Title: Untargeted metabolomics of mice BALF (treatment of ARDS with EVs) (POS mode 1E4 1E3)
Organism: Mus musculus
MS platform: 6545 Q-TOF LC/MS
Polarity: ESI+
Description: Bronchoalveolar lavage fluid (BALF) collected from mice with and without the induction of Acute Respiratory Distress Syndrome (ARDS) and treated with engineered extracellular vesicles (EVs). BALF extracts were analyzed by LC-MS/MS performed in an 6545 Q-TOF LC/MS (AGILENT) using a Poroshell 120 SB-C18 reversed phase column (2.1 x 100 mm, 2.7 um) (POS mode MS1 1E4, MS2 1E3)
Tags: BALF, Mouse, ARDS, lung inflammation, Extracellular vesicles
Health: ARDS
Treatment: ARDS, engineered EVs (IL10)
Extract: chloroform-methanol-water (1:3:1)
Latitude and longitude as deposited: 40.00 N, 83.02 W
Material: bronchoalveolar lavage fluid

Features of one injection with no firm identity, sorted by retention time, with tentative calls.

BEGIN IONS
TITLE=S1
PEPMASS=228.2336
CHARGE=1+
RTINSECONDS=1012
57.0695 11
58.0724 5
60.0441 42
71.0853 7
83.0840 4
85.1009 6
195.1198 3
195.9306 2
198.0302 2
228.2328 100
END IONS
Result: Fragments: 71.0853 C5H11+, 60.0441 C2H6NO+, 57.0695 C4H9+. Likely formula C14H29NO ([M+H]+, ion C14H30NO+).
Chance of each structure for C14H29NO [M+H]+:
- N-dodecylacetamide, CCCCCCCCCCCCNC(C)=O 0.48
- something else 0.52

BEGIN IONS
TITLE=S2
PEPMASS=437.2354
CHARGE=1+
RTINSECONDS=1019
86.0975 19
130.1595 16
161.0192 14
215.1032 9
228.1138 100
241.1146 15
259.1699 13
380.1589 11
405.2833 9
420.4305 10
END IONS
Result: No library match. Formula: undetermined.

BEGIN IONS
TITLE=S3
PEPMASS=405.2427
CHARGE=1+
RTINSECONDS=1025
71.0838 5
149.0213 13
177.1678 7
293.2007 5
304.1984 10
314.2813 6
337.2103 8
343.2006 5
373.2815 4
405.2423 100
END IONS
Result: Ion formula probably C25H34NaO3+. Another ion of the same compound would help confirm this.

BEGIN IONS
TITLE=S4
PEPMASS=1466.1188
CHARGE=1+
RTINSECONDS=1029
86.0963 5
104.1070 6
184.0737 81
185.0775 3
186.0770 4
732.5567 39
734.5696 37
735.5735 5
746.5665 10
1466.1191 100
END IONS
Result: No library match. Formula: undetermined.

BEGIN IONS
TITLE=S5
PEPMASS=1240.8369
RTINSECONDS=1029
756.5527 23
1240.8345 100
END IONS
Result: Ion formula probably C62H111N11NaO13+.
Chance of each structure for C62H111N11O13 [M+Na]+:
- Cyclosporin C, CC=CCC(C)C(O)C1C(=O)NC(C(C)O)C(=O)N(C)CC(=O)N(C)C(CC(C)C)C(=O)NC(C(C)C)C(=O)N(C)C(CC(C)C)C(=O)NC(C)C(=O)NC(C)C(=O)N(C)C(CC(C)C)C(=O)N(C)C(CC(C)C)C(=O)N(C)C(C(C)C)C(=O)N1C 0.30
- something else 0.70

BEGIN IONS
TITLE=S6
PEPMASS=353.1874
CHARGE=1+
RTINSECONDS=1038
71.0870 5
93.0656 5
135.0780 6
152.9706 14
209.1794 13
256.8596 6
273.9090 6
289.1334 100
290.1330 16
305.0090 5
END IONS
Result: Fragment formulas: 289.1334 C19H17N2O+, 135.0780 C4H11N2O3+, 93.0656 C2H9N2O2+. Ion formula probably C21H25N2O3+.

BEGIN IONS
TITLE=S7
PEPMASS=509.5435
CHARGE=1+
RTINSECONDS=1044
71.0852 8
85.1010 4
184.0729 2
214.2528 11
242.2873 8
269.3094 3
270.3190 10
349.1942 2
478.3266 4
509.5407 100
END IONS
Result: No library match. Formula: undetermined.

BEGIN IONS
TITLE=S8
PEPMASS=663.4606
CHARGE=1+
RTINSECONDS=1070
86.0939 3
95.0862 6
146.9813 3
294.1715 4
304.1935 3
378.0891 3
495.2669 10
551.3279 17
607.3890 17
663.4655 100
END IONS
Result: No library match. Formula: undetermined.

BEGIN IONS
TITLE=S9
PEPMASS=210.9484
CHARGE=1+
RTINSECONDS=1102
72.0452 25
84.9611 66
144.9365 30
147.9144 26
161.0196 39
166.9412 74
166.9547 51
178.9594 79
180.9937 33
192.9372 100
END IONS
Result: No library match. Formula: undetermined. Precursor loses H2O to 192.9372.

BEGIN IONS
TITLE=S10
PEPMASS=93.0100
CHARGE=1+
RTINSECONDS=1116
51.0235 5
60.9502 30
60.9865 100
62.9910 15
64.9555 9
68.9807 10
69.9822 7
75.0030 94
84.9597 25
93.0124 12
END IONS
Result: Ion formula probably C3H6ClO+. Some main peaks are unassigned, so the spectrum may be mixed.

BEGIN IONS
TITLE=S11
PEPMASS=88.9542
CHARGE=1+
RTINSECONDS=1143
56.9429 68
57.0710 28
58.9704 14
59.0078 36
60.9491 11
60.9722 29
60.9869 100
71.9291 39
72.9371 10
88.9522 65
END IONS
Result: Likely inorganic or metal-containing ion.

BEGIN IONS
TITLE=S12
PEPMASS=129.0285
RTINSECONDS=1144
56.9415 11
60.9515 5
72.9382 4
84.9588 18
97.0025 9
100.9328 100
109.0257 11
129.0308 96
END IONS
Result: Likely inorganic or metal-containing ion.

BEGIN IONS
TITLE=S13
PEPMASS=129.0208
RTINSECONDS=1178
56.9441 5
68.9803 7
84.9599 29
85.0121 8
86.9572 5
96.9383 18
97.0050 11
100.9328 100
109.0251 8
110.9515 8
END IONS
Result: Likely inorganic or metal-containing ion.

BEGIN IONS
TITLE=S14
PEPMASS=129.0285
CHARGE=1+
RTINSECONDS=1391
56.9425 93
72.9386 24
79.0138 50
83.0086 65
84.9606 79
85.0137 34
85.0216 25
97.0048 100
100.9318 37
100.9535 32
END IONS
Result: Likely inorganic or metal-containing ion. A better scan would help confirm this.

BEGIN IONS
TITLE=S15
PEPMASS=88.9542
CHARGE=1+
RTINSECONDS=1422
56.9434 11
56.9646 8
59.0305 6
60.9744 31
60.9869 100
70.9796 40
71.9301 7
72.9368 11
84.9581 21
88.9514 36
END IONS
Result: Likely inorganic or metal-containing ion.
